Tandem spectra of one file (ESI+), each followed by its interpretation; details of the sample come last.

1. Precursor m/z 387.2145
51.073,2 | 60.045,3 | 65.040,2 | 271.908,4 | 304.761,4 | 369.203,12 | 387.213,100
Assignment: Tentative composition C21H32NaO5+. Eluted at 264 s.

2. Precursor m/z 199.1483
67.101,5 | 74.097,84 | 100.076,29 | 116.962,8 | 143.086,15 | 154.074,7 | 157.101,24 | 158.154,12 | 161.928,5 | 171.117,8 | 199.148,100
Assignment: Tentative composition C15H19+. Eluted at 272 s.

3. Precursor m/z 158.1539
57.070,10 [C4H9+] | 102.091,41 [C5H12NO+ (loss of C4H8)] | 117.070,2 | 117.959,4 | 131.085,3 | 158.154,100 [precursor]
Assignment: Ion C9H20NO+, likely [M+H]+ of C9H19NO; structure open. A better scan would help confirm this. Confidence 0.93. Eluted at 274 s.

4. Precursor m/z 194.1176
58.066,18 [C3H8N+] | 71.952,30 | 105.070,2 | 107.049,2 | 111.968,13 | 112.966,2 | 112.978,11 | 119.086,10 [C9H11+ (loss of C2H5NO2)] | 129.978,6 | 130.989,11 | 135.044,60 [C8H7O2+ (loss of C3H9N)] | 136.047,3 | 147.117,9 | 148.977,2 | 175.148,2 | 194.117,100 [precursor]
Assignment: Ion C11H16NO2+, likely [M]+ of C11H16NO2; structure open. Confidence 0.80. Eluted at 277 s.
Ranked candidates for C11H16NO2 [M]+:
  (4-carboxyphenyl)methyl-trimethylazanium, C[N+](C)(C)Cc1ccc(C(=O)O)cc1 (0.48)
  (3-carboxyphenyl)methyl-trimethylazanium, C[N+](C)(C)Cc1cccc(C(=O)O)c1 (0.03)
  not listed (0.49)

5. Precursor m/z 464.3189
75.027,100 [C3H7S+] | 92.053,22 [C3H10NS+] | 107.085,4 | 121.101,3 | 126.022,13 [C2H8NO3S+] | 147.117,5 [C11H15+] | 161.133,5 [C12H17+] | 211.148,4 | 215.179,4 | 339.268,3 | 416.315,4 [C26H42NO3+ (loss of CH4S)]
Assignment: Tentative composition C27H46NO3S+. Confidence 0.69. Eluted at 281 s.
Ranked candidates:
  CSCCNC(=O)CCC(C)C1CCC2C3C(O)CC4CC(=O)CCC4(C)C3CCC12C as [M+H]+ (in silico) (0.11)
  CSCCNC(=O)CCC(C)C1CCC2C3C(O)C(O)C4CC(O)CCC4(C)C3CCC12C as [M+H-H2O]+ (0.04)
  not listed (0.85)

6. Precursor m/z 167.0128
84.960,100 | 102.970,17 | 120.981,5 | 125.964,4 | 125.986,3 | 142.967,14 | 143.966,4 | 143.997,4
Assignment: Reads as inorganic or metal-containing ion. Confidence 0.80. Eluted at 281 s.

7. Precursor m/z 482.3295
75.026,100 [C3H7S+] | 92.053,36 [C3H10NS+] | 118.112,4 | 142.041,3 | 258.807,3 | 277.968,4 | 337.253,4 [C24H33O+] | 428.299,15 [C27H42NOS+ (loss of 3 H2O)]
Assignment: Tentatively CSCCNC(=O)CCC(C)C1CCC2C3C(O)C(O)C4CC(O)CCC4(C)C3CCC12C or a related isomer (C27H47NO4S, [M+H]+). Confidence 0.52. Eluted at 285 s.
Ranked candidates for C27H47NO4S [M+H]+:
  CSCCNC(=O)CCC(C)C1CCC2C3C(O)C(O)C4CC(O)CCC4(C)C3CCC12C (0.41)
  CSCCNC(=O)CCC(C)C1CCC2C3C(O)CC4CC(O)CCC4(C)C3CC(O)C12C (0.23)
  not listed (0.36)

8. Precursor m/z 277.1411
93.070,6 [C7H9+] | 104.855,5 | 107.086,7 [C8H11+] | 135.116,9 [C10H15+] | 197.032,6 | 277.141,100 [precursor]
Assignment: Tentative composition C14H22NaO4+. Confidence 0.59. Eluted at 285 s.
Ranked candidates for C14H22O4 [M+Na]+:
  CC(=O)OC1CC2(C)C(OC(C)=O)CC1C2(C)C (0.25)
  aspergillide A, CC1CCCC=CC2CCC(O)C(CC(=O)O1)O2 (0.04)
  [(2E,6E)-8-acetyloxy-3,7-dimethylocta-2,6-dienyl] acetate, CC(=O)OCC=C(C)CCC=C(C)COC(C)=O (0.04)
  not listed (0.67)

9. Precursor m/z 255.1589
95.085,9 [C7H11+] | 107.085,8 [C8H11+] | 109.101,32 [C8H13+] | 119.086,9 [C9H11+] | 133.101,8 [C10H13+] | 139.076,10 [C8H11O2+] | 145.102,23 [C11H13+] | 147.117,9 [C11H15+] | 149.132,17 [C11H17+] | 151.148,10 [C11H19+] | 157.101,9 [C12H13+ (loss of C2H10O4)] | 159.117,10 [C12H15+ (loss of C2H8O4)] | 161.133,8 [C12H17+ (loss of C2H6O4)] | 171.117,19 [C13H15+ (loss of CH8O4)] | 173.133,9 [C13H17+ (loss of CH6O4)] | 185.133,16 | 195.138,100 [C12H19O2+ (loss of C2H4O2)] | 199.148,26
Assignment: Ion C14H23O4+, likely [M+H]+ of C14H22O4; structure open. Confidence 0.76. Eluted at 286 s.

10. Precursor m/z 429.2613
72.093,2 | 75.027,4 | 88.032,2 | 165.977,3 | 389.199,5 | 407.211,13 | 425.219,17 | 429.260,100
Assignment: Tentative composition C24H38NaO5+. A better scan would help confirm this. Eluted at 288 s.

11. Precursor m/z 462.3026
75.027,100 [C3H7S+] | 92.053,21 [C3H10NS+] | 100.120,3 | 127.897,3 | 173.132,4 | 209.133,6 [C16H17+] | 225.164,5 [C17H21+] | 227.143,8 [C16H19O+] | 254.205,4 | 317.227,18 [C24H29+] | 335.237,30 [C24H31O+] | 336.242,4 | 426.282,15 [C27H40NOS+ (loss of 2 H2O)] | 444.295,8 [C27H42NO2S+ (loss of H2O)]
Assignment: Tentatively CSCCNC(=O)CCC(C)C1CCC2C3C(=O)CC4CC(O)CCC4(C)C3CC(O)C12C (C27H45NO4S, [M+H-H2O]+). Confidence 0.58. Eluted at 288 s.
Ranked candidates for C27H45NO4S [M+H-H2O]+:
  CSCCNC(=O)CCC(C)C1CCC2C3C(=O)CC4CC(O)CCC4(C)C3CC(O)C12C (0.58)
  not listed (0.42)

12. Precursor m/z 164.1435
69.070,3 [C5H9+ (loss of C6H9N)] | 72.937,3 | 79.054,3 [C6H7+ (loss of C5H11N)] | 81.070,8 [C6H9+ (loss of C5H9N)] | 83.086,2 [C6H11+ (loss of C5H7N)] | 93.070,8 [C7H9+ (loss of C4H9N)] | 95.085,7 [C7H11+ (loss of C4H7N)] | 100.024,3 | 107.086,21 [C8H11+ (loss of C3H7N)] | 108.089,3 | 113.964,6 | 119.085,3 [C9H11+ (loss of C2H7N)] | 121.101,8 [C9H13+ (loss of C2H5N)] | 122.104,2 | 131.974,2 | 135.117,3 [C10H15+ (loss of CH3N)] | 140.973,2 | 164.143,100 [precursor]
Assignment: Ion formula C11H18N+; adduct and structure open. A better scan would help confirm this. Confidence 0.98. Eluted at 292 s.

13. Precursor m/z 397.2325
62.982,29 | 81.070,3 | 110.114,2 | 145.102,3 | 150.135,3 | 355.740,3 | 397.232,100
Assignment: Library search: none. No formula scored well. Small ions: 145.102 C11H13+, 81.070 C6H9+. Eluted at 292 s.

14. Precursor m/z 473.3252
95.086,15 [C7H11+] | 107.086,15 [C8H11+] | 109.101,15 [C8H13+] | 119.086,16 [C9H11+] | 145.101,19 [C11H13+] | 149.096,36 [C10H13O+] | 149.132,18 [C11H17+] | 161.132,17 [C12H17+] | 173.133,20 [C13H17+] | 185.132,24 [C14H17+] | 187.148,25 [C14H19+] | 191.142,21 [C13H19O+] | 199.149,24 [C15H19+] | 217.159,18 [C15H21O+] | 409.227,34 | 427.236,47 | 427.319,16 | 473.324,100 [precursor]
Assignment: Ion C29H45O5+, likely [M+H]+ of C29H44O5; structure open. A better scan would help confirm this. Confidence 0.83. Eluted at 293 s.

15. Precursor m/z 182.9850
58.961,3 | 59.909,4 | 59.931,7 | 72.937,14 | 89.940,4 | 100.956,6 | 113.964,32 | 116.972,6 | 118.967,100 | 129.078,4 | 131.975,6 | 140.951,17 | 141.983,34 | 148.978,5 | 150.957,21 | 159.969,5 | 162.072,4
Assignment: Reads as inorganic or metal-containing ion. Confidence 0.80. Eluted at 295 s.

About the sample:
Organism: Rattus
Acquired on: Q Exactive
Preparation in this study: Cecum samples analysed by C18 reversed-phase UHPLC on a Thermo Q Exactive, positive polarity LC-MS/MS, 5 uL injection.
Material: cecum
Method: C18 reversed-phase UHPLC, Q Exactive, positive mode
Data set: SEED - Rat Cecum
